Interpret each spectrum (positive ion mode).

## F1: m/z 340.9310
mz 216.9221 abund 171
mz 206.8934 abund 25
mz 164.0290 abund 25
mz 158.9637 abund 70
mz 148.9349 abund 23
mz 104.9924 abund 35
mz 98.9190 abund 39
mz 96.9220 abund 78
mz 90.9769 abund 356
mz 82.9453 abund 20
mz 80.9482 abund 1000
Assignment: Reads as inorganic or metal-containing ion. Elutes at 0.2 min.

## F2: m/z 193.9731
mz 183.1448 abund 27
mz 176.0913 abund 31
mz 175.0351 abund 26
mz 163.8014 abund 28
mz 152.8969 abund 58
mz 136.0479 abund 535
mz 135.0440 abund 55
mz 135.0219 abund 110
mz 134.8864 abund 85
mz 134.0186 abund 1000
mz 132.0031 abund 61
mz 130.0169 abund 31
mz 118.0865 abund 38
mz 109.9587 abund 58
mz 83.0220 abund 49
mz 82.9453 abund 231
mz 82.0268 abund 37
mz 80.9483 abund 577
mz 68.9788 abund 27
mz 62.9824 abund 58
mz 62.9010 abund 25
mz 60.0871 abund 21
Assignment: Reads as inorganic or metal-containing ion. This scan alone may not settle the call. Elutes at 0.2 min.

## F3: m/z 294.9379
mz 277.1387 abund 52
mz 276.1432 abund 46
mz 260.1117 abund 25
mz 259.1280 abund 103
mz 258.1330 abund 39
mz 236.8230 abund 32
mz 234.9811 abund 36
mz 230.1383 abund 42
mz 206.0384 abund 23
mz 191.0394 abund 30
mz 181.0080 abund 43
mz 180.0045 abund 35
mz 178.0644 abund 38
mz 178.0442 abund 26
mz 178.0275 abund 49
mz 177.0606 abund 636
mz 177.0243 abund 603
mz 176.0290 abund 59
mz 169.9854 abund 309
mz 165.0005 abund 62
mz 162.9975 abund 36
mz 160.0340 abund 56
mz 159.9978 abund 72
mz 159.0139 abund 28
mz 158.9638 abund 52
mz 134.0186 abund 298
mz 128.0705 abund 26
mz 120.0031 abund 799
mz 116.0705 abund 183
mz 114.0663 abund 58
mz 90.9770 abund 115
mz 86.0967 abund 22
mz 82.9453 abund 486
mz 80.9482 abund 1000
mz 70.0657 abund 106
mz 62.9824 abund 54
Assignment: Reads as inorganic or metal-containing ion. This scan alone may not settle the call. Elutes at 0.2 min.

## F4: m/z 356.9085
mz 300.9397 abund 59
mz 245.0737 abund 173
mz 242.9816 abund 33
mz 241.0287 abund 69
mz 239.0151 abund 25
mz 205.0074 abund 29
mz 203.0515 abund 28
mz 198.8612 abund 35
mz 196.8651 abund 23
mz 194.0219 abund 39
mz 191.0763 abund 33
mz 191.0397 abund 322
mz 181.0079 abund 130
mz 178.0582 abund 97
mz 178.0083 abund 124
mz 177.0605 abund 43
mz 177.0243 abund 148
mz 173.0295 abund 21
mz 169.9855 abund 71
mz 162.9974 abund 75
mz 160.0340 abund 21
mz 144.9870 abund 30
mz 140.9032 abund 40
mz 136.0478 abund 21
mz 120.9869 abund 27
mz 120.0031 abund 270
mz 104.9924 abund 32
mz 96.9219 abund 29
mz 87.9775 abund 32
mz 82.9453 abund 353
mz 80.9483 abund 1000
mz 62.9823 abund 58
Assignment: Reads as inorganic or metal-containing ion. This scan alone may not settle the call. Elutes at 0.2 min.

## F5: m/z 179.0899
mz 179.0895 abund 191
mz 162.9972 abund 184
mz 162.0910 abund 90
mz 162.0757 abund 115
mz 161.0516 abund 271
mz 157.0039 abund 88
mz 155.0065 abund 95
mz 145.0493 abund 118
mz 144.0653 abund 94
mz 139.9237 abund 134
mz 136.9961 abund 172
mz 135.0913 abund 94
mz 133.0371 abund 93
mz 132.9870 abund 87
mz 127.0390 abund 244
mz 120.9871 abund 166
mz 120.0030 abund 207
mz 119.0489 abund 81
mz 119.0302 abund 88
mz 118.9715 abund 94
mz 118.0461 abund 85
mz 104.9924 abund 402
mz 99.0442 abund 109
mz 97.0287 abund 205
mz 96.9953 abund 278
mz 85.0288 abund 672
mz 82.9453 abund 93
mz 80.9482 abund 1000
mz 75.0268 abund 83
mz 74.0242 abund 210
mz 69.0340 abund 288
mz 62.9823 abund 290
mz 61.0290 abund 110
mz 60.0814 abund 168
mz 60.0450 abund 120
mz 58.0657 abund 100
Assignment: Unknown. Elutes at 0.2 min.

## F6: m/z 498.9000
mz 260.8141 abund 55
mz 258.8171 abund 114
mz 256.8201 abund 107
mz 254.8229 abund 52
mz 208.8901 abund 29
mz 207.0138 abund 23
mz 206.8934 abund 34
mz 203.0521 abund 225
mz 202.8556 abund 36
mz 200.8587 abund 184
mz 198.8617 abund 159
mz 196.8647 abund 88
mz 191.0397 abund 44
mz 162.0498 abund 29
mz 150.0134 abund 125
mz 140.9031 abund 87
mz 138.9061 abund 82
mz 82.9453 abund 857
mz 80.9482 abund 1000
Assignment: Reads as inorganic or metal-containing ion. Elutes at 0.2 min.

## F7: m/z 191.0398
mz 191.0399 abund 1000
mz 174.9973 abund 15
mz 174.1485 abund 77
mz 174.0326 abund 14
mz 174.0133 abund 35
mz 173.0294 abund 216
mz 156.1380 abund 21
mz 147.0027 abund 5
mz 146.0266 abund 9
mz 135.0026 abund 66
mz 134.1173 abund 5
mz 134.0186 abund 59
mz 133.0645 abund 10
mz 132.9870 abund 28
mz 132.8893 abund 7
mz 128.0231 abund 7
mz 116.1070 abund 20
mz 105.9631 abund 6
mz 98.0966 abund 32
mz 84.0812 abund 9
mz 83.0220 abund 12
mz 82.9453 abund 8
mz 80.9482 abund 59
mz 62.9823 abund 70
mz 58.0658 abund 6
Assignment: Mass differences fit NH3 to 174.0133, H2O to 173.0294. Elutes at 0.3 min.

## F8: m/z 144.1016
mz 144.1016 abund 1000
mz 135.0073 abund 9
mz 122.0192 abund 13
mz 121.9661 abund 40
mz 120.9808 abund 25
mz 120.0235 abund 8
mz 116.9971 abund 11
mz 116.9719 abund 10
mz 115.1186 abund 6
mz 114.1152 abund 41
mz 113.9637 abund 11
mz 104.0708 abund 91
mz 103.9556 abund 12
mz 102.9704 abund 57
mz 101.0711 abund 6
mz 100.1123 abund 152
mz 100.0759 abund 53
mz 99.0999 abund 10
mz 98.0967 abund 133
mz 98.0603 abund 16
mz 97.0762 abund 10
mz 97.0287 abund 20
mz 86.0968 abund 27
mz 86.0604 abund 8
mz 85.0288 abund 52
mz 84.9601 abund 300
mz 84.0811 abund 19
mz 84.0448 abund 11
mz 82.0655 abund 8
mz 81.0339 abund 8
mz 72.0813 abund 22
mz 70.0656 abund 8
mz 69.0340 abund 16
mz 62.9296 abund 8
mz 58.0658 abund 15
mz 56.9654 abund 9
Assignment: Composition C7H14NO2+; not identified further. Elutes at 0.3 min.
Assigned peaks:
- 58.0658 C3H8N+ (C4H6O2 lost)
- 69.0340 C4H5O+ (C3H9NO lost)
- 72.0813 C4H10N+ (C3H4O2 lost)
- 84.0811 C5H10N+ (C2H4O2 lost)
- 85.0288 C4H5O2+ (C3H9N lost)
- 86.0968 C5H12N+ (C2H2O2 lost)
- 98.0603 C5H8NO+ (C2H6O lost)
- 98.0967 C6H12N+ (CH2O2 lost)
- 100.0759 C5H10NO+ (C2H4O lost)
- 100.1123 C6H14N+ (CO2 lost)
- 104.0708 C4H10NO2+ (C3H4 lost)
- 144.1016 C7H14NO2+ (precursor)

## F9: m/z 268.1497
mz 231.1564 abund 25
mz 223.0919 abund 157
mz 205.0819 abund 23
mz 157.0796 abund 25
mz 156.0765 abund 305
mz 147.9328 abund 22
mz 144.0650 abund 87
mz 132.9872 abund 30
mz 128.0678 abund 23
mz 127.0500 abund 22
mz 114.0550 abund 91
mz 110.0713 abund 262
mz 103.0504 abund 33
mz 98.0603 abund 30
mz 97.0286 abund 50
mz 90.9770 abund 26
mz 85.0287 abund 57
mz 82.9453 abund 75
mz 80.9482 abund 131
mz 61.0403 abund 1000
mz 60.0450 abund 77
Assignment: Mass differences fit C2H7N to 223.0919. Low-mass fragments fit 144.0650 C6H10NO3+, 110.0713 C5H8N3+. Possible markers: 110.0713 (histidine immonium). Elutes at 0.3 min.

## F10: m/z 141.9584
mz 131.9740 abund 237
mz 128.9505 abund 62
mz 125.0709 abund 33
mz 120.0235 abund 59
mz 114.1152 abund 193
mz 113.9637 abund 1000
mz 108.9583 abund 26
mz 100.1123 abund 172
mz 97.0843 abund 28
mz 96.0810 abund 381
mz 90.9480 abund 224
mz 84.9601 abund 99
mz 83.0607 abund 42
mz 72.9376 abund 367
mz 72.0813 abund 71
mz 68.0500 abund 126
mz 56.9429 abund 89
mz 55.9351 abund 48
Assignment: Reads as inorganic or metal-containing ion. Elutes at 0.3 min.

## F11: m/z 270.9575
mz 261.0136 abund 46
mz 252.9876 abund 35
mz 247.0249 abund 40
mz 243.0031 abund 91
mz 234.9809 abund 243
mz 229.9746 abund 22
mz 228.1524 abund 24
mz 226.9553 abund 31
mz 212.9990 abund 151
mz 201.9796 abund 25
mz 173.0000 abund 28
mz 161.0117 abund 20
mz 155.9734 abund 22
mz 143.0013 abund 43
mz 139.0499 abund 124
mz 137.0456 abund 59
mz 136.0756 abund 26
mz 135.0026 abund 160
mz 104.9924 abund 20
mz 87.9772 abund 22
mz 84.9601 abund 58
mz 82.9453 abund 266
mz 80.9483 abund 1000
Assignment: Reads as inorganic or metal-containing ion. This scan alone may not settle the call. Elutes at 0.3 min.

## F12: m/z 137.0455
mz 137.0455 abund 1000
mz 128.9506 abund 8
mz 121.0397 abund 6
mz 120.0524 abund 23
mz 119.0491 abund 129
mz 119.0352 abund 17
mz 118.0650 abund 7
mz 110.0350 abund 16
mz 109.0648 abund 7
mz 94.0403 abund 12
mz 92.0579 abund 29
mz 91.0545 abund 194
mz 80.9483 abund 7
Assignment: Composition C5H5N4O+; not identified further. Elutes at 0.3 min.

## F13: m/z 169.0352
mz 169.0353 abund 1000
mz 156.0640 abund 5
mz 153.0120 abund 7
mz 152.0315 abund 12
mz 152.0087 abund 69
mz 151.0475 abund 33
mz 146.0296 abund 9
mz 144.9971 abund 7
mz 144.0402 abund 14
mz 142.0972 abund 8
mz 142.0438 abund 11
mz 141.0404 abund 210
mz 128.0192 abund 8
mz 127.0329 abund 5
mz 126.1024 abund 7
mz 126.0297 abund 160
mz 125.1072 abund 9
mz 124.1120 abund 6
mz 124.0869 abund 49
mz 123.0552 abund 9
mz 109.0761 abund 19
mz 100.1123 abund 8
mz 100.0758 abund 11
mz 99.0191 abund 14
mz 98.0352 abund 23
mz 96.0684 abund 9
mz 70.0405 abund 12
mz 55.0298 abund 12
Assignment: [M+H]+ of C5H4N4O3, probably Uric acid, O=c1[nH]c(=O)c2[nH]c(O)nc2[nH]1. Likely class: Imidazopyrimidines. Elutes at 0.3 min.
Assigned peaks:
- 55.0298 C2H3N2+ (C3H2N2O3 lost)
- 98.0352 C3H4N3O+ (C2HNO2 lost)
- 99.0191 C3H3N2O2+ (C2H2N2O lost)
- 126.0297 C4H4N3O2+ (HNCO lost)
- 141.0404 C4H5N4O2+ (CO lost)
- 169.0353 C5H5N4O3+ (precursor)
Structure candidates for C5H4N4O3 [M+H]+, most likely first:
- Uric acid, O=c1[nH]c(=O)c2[nH]c(O)nc2[nH]1: 84%
- 2,4-dihydro-1H-pyrazolo[4,3-d]pyrimidine-3,5,7-trione, O=c1[nH]c(=O)c2[nH][nH]c(=O)c2[nH]1: 4%
- something else: 12%

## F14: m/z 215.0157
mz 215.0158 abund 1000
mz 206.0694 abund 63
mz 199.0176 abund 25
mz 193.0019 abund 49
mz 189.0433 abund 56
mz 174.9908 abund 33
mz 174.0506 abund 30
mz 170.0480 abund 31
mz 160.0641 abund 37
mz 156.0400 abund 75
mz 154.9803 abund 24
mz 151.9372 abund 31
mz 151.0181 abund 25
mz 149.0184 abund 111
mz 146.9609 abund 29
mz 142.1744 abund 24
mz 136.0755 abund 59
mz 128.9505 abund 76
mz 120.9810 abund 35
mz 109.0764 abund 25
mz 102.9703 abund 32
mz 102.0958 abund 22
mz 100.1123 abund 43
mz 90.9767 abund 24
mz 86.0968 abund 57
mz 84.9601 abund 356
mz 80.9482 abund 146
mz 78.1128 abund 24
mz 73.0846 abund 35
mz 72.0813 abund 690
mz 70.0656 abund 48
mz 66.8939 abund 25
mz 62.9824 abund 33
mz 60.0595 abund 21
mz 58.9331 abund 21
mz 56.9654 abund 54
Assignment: Ion formula probably C6H8NaO7+. This scan alone may not settle the call. Some main peaks are unassigned, so the spectrum may be mixed. Elutes at 0.3 min.

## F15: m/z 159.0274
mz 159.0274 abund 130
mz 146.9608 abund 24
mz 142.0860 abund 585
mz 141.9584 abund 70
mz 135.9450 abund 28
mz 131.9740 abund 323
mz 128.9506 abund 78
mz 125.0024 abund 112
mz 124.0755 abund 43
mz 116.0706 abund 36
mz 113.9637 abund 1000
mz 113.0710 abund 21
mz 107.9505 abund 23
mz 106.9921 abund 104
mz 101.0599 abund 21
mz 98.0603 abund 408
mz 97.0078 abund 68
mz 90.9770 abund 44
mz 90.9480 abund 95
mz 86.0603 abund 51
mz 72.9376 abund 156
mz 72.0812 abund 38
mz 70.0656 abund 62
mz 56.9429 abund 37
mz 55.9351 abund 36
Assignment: Reads as inorganic or metal-containing ion. This scan alone may not settle the call. Elutes at 0.3 min.

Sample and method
Organism or sample type: Homo sapiens
Instrument: Q Exactive
Study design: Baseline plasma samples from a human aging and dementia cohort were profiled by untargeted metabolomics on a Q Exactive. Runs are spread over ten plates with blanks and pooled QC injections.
Sample metadata: material: blood plasma
Title: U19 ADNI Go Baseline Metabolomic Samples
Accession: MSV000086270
